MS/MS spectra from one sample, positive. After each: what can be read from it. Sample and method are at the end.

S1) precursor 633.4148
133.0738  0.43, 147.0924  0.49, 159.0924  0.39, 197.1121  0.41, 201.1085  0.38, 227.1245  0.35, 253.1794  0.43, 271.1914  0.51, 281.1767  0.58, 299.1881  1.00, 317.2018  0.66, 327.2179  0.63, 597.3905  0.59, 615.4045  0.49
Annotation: Mass differences fit H2O to 615.4045. Tentative composition C40H57O6+. This ion alone may not settle the call. Some main peaks are unassigned, so the spectrum may be mixed. RT 364 s.

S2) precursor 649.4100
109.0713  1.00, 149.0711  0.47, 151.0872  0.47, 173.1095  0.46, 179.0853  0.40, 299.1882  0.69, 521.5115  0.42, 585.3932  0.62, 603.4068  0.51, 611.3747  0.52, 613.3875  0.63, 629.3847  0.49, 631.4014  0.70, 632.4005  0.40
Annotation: Mass differences fit 2 H2O to 613.3875, CH2O2 + H2O to 585.3932. Tentative composition C40H57O7+. A better scan would help confirm this. Some main peaks are unassigned, so the spectrum may be mixed. RT 364 s.

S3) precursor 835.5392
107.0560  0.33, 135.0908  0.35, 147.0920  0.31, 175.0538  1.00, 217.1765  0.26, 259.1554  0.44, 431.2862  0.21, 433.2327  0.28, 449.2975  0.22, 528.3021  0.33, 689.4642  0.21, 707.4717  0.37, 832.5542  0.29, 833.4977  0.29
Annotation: Low-mass fragments fit 147.0920 C9H11N2+. RT 365 s.

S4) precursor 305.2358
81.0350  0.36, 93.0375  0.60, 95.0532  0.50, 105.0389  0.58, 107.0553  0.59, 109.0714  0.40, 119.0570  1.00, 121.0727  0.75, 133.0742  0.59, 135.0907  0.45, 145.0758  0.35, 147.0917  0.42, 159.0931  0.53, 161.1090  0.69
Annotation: Unknown. RT 366 s.

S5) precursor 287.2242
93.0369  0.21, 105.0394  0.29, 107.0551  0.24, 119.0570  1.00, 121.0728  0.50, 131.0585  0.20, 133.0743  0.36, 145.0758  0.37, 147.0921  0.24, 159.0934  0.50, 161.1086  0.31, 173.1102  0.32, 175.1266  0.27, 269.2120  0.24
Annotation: Mass differences fit H2O to 269.2120. Low-mass fragments fit 147.0921 C9H11N2+, 145.0758 C9H9N2+. RT 367 s.

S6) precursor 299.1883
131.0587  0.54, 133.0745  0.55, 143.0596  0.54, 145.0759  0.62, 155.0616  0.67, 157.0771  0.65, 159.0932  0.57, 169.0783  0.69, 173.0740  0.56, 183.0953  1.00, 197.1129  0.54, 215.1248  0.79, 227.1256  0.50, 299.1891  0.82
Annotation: Low-mass fragments fit 145.0759 C9H9N2+. RT 373 s.

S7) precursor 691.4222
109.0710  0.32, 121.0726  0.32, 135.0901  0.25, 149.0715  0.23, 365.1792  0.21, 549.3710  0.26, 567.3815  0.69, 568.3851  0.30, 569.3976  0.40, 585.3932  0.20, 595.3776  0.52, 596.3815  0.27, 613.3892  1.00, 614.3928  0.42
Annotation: Not annotated. RT 373 s.

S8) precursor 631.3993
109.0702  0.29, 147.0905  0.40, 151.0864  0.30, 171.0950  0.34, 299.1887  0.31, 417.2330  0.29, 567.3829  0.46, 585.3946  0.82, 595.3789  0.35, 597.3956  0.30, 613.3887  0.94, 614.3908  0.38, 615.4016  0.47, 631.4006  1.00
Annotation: Mass differences fit H2O to 613.3887, CH2O2 + H2O to 567.3829. Low-mass fragments fit 151.0864 C8H11N2O+. Candidate ion formulas, none certain: C32H59N2O8S+ (67% of fragment height). RT 378 s.

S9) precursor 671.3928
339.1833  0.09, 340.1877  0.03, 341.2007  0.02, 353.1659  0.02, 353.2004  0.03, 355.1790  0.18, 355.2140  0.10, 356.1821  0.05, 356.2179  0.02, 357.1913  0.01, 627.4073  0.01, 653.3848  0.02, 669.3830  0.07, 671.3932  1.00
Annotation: Tentative composition C40H56NaO7+. This ion alone may not settle the call. RT 395 s.

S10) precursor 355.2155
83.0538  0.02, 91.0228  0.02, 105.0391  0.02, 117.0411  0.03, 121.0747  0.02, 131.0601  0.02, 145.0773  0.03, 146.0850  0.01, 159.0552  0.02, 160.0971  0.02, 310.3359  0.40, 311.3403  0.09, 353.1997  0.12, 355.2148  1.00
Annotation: Tentative composition C23H28N2Na+. A better scan would help confirm this. RT 399 s.

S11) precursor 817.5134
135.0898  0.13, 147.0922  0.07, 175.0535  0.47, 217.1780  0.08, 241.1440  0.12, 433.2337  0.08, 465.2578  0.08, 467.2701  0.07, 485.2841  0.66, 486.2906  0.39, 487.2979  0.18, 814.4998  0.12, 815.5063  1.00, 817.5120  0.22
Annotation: Low-mass fragments fit 147.0922 C9H11N2+. RT 400 s.

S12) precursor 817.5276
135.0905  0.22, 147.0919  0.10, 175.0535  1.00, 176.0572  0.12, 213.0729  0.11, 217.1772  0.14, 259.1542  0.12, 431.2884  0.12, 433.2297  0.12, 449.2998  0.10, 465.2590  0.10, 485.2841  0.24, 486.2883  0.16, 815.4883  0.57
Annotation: Low-mass fragments fit 147.0919 C9H11N2+. RT 401 s.

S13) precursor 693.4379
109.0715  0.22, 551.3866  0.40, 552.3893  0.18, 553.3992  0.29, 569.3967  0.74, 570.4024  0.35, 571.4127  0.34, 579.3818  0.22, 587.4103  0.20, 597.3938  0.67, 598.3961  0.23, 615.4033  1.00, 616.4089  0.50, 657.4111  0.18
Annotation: Tentative composition C42H61O8+. RT 405 s.

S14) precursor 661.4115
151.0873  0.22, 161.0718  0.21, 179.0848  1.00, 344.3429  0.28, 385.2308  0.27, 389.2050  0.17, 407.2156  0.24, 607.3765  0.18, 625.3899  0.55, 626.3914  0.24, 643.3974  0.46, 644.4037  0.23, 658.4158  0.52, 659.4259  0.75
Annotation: Mass differences fit 2 H2O to 625.3899. RT 407 s.

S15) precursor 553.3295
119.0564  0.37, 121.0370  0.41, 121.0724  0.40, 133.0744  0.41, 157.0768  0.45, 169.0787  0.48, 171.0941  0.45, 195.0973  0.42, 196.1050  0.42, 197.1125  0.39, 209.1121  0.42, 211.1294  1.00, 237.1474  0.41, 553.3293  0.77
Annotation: Unknown. RT 410 s.

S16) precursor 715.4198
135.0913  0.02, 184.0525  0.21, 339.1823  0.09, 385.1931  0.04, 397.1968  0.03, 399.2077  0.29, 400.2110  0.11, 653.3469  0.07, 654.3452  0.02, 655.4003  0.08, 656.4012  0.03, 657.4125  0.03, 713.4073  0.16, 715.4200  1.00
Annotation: Tentative composition C42H60NaO8+. This ion alone may not settle the call. RT 411 s.

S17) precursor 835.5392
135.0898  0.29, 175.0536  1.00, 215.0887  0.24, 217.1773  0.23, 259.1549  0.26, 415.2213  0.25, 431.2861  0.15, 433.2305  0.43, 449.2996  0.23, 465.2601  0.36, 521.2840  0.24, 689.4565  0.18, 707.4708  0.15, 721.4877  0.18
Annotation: Unassigned. RT 415 s.

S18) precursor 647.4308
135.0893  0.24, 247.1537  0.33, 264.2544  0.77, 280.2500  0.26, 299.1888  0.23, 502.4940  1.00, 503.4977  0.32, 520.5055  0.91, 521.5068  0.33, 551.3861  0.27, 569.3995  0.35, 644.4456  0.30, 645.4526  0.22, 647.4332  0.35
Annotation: No annotation. RT 415 s.

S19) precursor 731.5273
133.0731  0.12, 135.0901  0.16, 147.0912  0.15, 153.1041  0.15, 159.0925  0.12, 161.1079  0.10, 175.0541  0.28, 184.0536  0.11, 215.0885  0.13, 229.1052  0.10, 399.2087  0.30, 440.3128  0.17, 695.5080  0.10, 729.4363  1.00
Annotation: Low-mass fragments fit 161.1079 C10H13N2+, 147.0912 C9H11N2+. RT 419 s.

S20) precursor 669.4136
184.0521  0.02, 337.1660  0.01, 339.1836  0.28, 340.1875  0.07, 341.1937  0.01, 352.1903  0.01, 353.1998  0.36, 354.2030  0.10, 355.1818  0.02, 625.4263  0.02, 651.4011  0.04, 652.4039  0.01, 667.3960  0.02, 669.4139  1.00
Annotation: Candidate ion formulas, none certain: C38H57N2O8+ (84% of fragment height). RT 424 s.

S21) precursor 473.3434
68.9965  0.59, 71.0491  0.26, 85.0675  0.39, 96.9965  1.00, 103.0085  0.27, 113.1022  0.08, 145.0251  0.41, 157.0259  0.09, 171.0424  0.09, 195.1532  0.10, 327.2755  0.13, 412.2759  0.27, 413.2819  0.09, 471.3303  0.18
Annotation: Low-mass fragments fit 71.0491 C4H7O+. RT 431 s.

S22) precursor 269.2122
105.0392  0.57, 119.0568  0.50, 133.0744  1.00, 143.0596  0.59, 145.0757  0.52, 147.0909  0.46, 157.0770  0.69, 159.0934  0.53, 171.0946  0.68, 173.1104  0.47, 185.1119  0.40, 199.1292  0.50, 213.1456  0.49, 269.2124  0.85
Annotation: No confident match or formula. RT 440 s.

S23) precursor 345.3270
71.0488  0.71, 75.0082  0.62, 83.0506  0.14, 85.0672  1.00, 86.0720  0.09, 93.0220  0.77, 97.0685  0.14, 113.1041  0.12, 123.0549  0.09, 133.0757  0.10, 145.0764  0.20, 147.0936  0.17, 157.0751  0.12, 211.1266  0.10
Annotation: Low-mass fragments fit 145.0764 C9H9N2+, 133.0757 C8H9N2+, 123.0549 C6H7N2O+, 75.0082 C2H3O3+, 71.0488 C4H7O+. RT 444 s.

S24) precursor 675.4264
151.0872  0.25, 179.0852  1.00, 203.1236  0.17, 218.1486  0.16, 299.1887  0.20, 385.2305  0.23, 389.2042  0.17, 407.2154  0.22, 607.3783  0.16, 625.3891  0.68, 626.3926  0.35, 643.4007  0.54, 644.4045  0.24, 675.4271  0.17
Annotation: Low-mass fragments fit 151.0872 C8H11N2O+. RT 448 s.

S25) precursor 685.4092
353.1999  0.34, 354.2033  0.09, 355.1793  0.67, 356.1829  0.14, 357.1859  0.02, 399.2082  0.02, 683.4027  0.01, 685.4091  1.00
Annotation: Ion formula C41H58NaO7+; adduct and structure open. This ion alone may not settle the call. RT 454 s.

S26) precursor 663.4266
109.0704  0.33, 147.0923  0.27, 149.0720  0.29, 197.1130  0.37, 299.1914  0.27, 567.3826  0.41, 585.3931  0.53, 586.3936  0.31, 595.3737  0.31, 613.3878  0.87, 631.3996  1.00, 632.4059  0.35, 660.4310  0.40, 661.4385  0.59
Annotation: Mass differences fit CH4O to 631.3996. C41H59O7+; most likely C41H58O7 as [M+H]+. No structure assigned. RT 455 s.

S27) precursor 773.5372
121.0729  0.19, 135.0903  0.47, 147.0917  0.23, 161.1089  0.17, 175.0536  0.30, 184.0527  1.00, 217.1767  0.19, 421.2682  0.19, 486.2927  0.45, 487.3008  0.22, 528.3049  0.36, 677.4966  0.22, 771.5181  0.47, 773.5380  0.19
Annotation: Low-mass fragments fit 147.0917 C9H11N2+. RT 457 s.

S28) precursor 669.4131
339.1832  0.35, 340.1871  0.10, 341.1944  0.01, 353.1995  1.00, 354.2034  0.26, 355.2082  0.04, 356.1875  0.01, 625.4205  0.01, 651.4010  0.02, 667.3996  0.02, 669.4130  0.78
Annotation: Candidate ion formulas, none certain: C38H57N2O8+ (93% of fragment height). RT 458 s.

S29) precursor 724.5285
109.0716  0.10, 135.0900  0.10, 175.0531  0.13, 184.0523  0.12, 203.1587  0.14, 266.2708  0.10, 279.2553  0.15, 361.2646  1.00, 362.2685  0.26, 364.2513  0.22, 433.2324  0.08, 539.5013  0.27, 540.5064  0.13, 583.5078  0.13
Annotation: Mass differences fit C2H8NO4P to 583.5078. A weak lead: PE O-36:5, C41H74NO7P, [M+H]+. A better scan would help confirm this. (p = 0.53). RT 493 s.

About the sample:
Organism or sample type: Sarcophyton glaucum
Mass spectrometer: maXis
Latitude and longitude as deposited: 7.27 N, 134.53 E
Material: soft coral crude extract
Method: C18 reverse phase, ESI positive, maXis
Strain: S. glaucum clade F
Extract: dichloromethane-methanol (1:1)
Setting: Short Drop-Off
Title: Sarcophyton coral samples from Palau
Tags: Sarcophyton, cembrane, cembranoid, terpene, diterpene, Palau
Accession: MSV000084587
